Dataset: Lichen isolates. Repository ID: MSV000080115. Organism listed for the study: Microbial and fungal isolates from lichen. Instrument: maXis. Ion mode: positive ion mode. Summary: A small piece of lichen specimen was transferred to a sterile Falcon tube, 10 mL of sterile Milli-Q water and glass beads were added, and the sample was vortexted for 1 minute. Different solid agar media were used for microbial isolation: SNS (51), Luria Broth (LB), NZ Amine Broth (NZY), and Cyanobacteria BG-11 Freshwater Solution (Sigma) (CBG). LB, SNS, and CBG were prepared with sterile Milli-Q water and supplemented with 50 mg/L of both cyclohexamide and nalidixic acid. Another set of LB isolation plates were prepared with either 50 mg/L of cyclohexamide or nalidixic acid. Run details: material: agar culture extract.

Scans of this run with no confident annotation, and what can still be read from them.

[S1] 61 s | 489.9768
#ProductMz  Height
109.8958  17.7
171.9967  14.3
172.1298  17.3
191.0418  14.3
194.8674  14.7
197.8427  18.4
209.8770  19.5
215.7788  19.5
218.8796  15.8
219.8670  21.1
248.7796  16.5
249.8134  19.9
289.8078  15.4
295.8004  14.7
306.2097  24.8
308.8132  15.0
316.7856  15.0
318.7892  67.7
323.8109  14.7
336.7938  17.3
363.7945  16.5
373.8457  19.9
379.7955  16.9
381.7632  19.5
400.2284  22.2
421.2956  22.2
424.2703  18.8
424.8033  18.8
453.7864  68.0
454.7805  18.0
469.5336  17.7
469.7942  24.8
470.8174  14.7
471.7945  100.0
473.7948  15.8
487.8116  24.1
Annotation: Likely inorganic or metal-containing ion.

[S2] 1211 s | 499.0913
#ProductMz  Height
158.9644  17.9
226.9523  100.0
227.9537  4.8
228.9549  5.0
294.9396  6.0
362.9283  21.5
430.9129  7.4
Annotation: Likely inorganic or metal-containing ion.
